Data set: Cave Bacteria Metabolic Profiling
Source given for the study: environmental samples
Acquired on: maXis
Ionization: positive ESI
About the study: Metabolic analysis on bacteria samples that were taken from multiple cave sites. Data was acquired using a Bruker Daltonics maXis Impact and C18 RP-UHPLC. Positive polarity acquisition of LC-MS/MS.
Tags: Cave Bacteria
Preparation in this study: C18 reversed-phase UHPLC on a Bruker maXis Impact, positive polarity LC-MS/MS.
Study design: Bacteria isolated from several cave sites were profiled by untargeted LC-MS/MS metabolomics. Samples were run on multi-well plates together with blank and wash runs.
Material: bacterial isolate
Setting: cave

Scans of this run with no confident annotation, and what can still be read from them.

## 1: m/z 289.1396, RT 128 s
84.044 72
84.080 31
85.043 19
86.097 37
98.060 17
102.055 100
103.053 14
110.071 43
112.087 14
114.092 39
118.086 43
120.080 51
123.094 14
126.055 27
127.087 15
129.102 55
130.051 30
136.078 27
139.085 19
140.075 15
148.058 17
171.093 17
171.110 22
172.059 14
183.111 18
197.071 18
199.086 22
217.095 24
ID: Neutral losses: C6H10O5 to 127.087. Fragments with one fitting formula: 118.086 C5H12NO2+, 102.055 C4H8NO2+, 86.097 C5H12N+. Often a marker: 86.097 (leucine or isoleucine immonium); isomers are possible. Ranked ion formulas (unconfirmed): C12H21N2O6+ (score 0.32, explains 85%). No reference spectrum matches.

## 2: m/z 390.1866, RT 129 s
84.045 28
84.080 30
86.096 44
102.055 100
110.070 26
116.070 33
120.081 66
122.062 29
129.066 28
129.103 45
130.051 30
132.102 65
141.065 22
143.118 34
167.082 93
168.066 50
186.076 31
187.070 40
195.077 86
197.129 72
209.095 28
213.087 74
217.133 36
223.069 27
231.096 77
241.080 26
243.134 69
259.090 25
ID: C16H28N3O8+; most likely C16H27N3O8 as [M+H]+. No structure assigned. This scan alone may not settle the call.
Candidates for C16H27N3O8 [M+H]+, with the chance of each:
- Glu-Glu-Leu, CC(C)CC(NC(=O)C(CCC(=O)O)NC(=O)C(N)CCC(=O)O)C(=O)O: 0.30
- Glu-Glu-Ile, CCC(C)C(NC(=O)C(CCC(=O)O)NC(=O)C(N)CCC(=O)O)C(=O)O: 0.07
- something else: 0.63

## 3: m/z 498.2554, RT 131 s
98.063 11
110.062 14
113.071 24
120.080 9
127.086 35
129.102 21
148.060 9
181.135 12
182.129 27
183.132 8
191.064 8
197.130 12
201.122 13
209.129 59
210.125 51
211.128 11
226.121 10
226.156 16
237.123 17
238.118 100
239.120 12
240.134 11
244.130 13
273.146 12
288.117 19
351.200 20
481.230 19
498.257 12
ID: Neutral losses: NH3 to 481.230. Fragments with one fitting formula: 110.062 C6H8NO+. Ranked ion formulas (unconfirmed): C27H36N3O6+ (score 0.11, explains 96%). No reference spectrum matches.

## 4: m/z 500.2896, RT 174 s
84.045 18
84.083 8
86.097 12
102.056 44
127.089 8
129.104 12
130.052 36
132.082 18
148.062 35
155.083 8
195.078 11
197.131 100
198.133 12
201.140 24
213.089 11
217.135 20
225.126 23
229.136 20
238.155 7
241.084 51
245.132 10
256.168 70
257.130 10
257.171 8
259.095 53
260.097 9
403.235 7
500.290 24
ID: Fragments with one fitting formula: 102.056 C4H8NO2+, 86.097 C5H12N+, 84.045 C4H6NO+. Often a marker: 84.045 (glutamate or glutamine fragment); isomers are possible. No formula scored well. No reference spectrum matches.

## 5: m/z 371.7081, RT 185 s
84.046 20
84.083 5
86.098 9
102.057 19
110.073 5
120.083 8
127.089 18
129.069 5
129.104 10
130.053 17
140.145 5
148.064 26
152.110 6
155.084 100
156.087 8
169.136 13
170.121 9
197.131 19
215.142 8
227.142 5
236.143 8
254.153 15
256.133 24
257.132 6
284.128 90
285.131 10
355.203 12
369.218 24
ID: Fragments with one fitting formula: 129.104 C6H13N2O+, 102.057 C4H8NO2+, 84.046 C4H6NO+. Often a marker: 84.046 (glutamate or glutamine fragment); isomers are possible. No formula scored well. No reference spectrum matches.

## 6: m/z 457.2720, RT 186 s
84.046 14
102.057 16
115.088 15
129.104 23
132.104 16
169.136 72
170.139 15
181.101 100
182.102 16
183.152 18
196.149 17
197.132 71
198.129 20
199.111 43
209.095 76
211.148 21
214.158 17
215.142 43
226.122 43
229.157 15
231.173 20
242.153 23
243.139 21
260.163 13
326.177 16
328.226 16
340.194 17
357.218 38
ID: Fragments with one fitting formula: 115.088 C5H11N2O+, 102.057 C4H8NO2+, 84.046 C4H6NO+. No formula scored well. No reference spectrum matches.

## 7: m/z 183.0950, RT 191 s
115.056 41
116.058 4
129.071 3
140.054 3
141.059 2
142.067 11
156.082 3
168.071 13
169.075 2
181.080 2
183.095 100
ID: Ranked ion formulas (unconfirmed): C9H15N2S+ (score 0.90, explains 69%). Top candidate: [M+H]+ of C9H14N2S. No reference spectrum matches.

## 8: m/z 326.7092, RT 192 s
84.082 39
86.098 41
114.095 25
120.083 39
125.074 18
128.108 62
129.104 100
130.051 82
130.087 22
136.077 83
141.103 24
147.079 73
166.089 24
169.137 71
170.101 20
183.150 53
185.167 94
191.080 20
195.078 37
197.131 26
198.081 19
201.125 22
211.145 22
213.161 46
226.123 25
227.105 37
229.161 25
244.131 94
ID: Fragments with one fitting formula: 86.098 C5H12N+, 84.082 C5H10N+. Often a marker: 86.098 (leucine or isoleucine immonium), 84.082 (lysine or pipecolate immonium); isomers are possible. No formula scored well. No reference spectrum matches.

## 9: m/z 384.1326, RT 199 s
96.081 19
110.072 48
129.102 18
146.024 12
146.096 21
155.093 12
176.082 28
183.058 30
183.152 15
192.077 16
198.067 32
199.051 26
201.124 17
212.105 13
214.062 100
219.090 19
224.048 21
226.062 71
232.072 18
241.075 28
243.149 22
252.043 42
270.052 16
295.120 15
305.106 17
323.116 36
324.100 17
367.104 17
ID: Neutral losses: NH3 to 367.104. No formula scored well. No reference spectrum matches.

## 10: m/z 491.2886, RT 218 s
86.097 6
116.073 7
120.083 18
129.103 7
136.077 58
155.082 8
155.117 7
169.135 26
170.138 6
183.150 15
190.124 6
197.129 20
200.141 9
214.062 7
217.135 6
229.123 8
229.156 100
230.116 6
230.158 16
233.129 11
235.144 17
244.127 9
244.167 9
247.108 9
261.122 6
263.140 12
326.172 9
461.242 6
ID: Tentative composition C25H39N4O6+.
Candidates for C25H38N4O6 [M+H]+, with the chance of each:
- tyrosyl-l-valyl-l-prolyl-l-leucine, CC(C)CC(NC(=O)C1CCCN1C(=O)C(NC(=O)C(N)Cc1ccc(O)cc1)C(C)C)C(=O)O: 0.20
- something else: 0.80

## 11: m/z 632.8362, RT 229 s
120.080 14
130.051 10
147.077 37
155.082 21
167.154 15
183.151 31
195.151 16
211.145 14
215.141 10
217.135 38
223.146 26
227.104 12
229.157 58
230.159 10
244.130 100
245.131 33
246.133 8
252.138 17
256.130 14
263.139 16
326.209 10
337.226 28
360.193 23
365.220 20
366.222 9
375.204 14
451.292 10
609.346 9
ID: No formula scored well. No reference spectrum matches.

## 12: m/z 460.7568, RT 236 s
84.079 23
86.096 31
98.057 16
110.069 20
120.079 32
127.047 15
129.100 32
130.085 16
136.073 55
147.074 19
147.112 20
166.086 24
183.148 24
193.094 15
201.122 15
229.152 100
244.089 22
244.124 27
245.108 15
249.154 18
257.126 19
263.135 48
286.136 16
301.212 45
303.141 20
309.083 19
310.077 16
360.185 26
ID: Fragments with one fitting formula: 147.112 C6H15N2O2+, 86.096 C5H12N+, 84.079 C5H10N+. Often a marker: 86.096 (leucine or isoleucine immonium), 84.079 (lysine or pipecolate immonium); isomers are possible. No formula scored well. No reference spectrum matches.

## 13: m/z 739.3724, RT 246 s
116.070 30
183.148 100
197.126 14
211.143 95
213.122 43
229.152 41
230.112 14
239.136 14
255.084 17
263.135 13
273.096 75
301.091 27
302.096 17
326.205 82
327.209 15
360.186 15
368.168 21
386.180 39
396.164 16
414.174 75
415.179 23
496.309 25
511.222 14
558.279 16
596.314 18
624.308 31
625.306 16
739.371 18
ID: Fragments with one fitting formula: 116.070 C5H10NO2+. No formula scored well. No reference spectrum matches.

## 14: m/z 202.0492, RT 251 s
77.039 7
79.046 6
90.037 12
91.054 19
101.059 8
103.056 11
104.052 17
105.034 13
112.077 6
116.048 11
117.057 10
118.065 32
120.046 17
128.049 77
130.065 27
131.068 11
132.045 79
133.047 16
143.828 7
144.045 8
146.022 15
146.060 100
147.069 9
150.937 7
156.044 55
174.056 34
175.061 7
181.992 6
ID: Neutral losses: CO to 174.056, CH2O2 to 156.044, C2H2O3 to 128.049, C3H2O3 to 116.048. Ion formula C11H8NO3+; adduct and structure open. This scan alone may not settle the call.

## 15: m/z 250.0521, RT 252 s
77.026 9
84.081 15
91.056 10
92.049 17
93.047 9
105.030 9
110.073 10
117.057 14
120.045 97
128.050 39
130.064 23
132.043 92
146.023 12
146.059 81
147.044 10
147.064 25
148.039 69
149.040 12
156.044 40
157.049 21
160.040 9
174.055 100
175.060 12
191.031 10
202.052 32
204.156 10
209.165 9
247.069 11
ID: Fragments with one fitting formula: 84.081 C5H10N+. Often a marker: 84.081 (lysine or pipecolate immonium); isomers are possible. Ranked ion formulas (unconfirmed): C12H12NO3S+ (score 0.46, explains 85%). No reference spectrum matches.
